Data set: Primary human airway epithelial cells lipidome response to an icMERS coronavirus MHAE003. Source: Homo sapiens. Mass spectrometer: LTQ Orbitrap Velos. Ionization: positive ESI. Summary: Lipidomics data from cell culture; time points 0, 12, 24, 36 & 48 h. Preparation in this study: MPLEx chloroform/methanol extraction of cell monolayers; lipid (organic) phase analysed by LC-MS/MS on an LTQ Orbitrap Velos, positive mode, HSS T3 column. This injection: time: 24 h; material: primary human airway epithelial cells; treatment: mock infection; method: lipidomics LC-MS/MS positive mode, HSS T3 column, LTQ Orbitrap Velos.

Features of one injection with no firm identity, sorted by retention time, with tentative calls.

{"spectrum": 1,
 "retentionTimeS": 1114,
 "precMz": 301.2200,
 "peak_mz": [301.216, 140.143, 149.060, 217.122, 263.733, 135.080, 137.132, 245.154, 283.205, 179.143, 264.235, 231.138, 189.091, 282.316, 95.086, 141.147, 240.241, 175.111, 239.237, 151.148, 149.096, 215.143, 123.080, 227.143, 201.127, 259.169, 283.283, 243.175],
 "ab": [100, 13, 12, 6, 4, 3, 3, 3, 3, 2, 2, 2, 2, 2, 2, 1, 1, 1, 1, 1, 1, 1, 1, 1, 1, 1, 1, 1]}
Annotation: Small ions: 151.148 C11H19+, 137.132 C10H17+, 95.086 C7H11+.

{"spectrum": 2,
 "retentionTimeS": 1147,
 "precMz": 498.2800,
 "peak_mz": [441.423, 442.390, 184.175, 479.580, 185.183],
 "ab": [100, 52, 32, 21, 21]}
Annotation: Ion formula probably C22H45NO9P+.

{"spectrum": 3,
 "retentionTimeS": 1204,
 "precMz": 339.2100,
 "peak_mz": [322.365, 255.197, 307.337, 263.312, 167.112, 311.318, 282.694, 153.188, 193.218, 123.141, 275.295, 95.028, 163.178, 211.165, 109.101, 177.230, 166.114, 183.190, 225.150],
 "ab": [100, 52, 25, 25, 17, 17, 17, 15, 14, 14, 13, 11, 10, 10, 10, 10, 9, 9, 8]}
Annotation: Neutral losses: C6H8O6 to 163.178. Small ions: 109.101 C8H13+.

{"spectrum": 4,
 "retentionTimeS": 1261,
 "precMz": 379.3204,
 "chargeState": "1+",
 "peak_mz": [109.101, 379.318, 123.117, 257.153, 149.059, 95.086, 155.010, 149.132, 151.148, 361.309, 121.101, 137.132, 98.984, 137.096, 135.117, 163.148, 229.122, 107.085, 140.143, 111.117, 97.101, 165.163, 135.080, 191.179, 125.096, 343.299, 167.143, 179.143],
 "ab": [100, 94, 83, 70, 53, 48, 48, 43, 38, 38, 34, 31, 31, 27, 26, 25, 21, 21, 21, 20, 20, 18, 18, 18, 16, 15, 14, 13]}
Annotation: Neutral losses: H2O to 361.309, 2 H2O to 343.299. Small ions: 165.163 C12H21+, 163.148 C12H19+, 151.148 C11H19+, 149.132 C11H17+, 140.143 C9H18N+, 137.132 C10H17+, 135.117 C10H15+, 123.117 C9H15+, 121.101 C9H13+, 111.117 C8H15+, 109.101 C8H13+, 107.085 C8H11+, 97.101 C7H13+, 95.086 C7H11+.

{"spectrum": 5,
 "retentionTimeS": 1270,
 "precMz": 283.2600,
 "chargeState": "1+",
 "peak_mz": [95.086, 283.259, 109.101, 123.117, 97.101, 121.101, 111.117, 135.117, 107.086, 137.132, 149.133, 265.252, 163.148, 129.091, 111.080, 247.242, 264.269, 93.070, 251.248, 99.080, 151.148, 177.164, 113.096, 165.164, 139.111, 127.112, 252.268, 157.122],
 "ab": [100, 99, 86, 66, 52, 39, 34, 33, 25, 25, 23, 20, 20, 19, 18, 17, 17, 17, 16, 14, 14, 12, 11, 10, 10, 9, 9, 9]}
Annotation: No confident match or formula.

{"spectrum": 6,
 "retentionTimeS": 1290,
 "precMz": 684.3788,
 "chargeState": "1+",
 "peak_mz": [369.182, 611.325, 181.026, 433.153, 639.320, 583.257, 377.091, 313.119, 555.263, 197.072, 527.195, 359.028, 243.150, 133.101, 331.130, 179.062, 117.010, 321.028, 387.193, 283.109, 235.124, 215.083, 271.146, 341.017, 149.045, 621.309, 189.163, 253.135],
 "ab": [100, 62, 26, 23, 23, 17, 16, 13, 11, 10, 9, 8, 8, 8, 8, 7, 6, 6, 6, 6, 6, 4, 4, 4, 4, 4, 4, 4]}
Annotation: Neutral losses: C2H7N to 639.320. Small ions: 133.101 C10H13+.

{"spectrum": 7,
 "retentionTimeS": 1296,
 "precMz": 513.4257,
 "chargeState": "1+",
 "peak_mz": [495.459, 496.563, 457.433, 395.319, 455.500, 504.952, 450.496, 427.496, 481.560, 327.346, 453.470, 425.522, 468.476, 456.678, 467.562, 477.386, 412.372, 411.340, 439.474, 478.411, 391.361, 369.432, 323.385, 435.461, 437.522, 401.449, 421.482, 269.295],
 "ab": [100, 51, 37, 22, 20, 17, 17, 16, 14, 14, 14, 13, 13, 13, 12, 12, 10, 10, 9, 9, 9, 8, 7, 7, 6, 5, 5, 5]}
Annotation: Ion formula probably C29H57N2O5+. Some main peaks are unassigned, so the spectrum may be mixed.

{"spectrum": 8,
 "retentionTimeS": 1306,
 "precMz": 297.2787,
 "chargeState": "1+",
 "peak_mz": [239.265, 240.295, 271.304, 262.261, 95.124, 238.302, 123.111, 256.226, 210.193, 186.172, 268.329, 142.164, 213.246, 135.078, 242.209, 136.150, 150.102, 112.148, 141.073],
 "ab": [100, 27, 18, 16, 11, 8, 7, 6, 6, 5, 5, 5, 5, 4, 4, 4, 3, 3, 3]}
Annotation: Ion formula probably C19H37O2+. This scan alone may not settle the call. Some main peaks are unassigned, so the spectrum may be mixed.

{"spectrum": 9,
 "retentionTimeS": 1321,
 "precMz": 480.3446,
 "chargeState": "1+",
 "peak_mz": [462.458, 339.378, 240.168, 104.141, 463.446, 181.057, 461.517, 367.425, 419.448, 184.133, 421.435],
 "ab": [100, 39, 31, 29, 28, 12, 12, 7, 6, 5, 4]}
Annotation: Composition C24H51NO6P+; not identified further. This scan alone may not settle the call. Some main peaks are unassigned, so the spectrum may be mixed.

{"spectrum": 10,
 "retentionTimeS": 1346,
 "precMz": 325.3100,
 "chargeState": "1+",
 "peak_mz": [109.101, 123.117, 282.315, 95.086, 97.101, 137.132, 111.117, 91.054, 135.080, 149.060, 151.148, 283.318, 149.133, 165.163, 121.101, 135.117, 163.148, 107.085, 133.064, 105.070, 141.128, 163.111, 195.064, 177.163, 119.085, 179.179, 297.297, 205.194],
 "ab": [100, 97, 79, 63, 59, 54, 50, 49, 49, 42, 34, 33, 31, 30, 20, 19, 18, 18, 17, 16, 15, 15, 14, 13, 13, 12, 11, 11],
 "ion": ["C8H13+", "C9H15+", "", "C7H11+", "C7H13+", "C10H17+", "C8H15+", "C7H7+", "", "", "C11H19+", "", "C11H17+", "C12H21+", "C9H13+", "C10H15+", "C12H19+", "C8H11+", "", "C8H9+", "C9H17O+", "", "", "C13H21+", "C9H11+", "C13H23+", "", ""]}
Annotation: C21H41O2+; most likely C21H40O2 as [M+H]+. No structure assigned. (p = 0.83)

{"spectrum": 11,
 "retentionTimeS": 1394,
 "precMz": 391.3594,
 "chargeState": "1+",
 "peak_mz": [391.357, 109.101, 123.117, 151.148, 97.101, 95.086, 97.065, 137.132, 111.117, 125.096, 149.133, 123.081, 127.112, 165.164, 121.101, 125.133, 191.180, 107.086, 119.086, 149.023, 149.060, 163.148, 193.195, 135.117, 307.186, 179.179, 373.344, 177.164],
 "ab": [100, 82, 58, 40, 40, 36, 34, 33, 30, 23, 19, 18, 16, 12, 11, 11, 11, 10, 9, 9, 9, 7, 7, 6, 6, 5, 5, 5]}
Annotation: Small ions: 165.164 C12H21+, 163.148 C12H19+, 151.148 C11H19+, 149.133 C11H17+, 137.132 C10H17+, 135.117 C10H15+, 125.133 C9H17+, 123.117 C9H15+, 121.101 C9H13+, 119.086 C9H11+, 111.117 C8H15+, 109.101 C8H13+, 107.086 C8H11+, 97.101 C7H13+, 95.086 C7H11+.

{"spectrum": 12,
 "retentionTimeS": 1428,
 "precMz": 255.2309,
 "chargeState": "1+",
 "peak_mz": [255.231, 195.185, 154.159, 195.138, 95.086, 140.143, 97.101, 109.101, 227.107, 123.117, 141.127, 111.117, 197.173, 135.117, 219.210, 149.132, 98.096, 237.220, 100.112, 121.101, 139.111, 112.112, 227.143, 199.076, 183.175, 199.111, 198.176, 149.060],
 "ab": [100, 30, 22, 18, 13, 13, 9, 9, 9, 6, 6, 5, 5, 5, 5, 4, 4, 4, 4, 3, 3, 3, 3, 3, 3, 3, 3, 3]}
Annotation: C16H31O2+; most likely C16H30O2 as [M+H]+. No structure assigned.

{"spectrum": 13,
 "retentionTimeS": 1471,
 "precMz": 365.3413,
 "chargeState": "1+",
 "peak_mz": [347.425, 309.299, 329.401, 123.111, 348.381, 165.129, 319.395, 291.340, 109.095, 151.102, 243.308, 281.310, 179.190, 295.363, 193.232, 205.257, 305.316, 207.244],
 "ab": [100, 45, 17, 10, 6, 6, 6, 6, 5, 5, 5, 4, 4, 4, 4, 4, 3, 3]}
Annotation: Composition C24H45O2+; not identified further. This scan alone may not settle the call. Some main peaks are unassigned, so the spectrum may be mixed.

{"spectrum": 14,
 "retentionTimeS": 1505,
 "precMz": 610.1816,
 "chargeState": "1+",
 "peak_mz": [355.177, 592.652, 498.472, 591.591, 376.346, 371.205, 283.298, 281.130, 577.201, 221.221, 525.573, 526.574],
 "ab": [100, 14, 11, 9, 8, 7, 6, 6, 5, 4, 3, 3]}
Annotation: Likely siloxane background ion. This scan alone may not settle the call. (p = 0.93)

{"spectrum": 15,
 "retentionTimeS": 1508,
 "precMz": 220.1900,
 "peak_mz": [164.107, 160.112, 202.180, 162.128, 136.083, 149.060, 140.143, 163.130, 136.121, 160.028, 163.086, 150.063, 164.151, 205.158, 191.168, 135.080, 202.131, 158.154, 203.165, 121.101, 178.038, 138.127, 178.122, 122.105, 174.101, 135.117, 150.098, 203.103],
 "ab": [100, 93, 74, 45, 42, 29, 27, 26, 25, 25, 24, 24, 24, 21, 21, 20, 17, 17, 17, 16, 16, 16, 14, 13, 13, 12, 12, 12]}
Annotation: Neutral losses: H2O to 202.180. Small ions: 158.154 C9H20NO+.
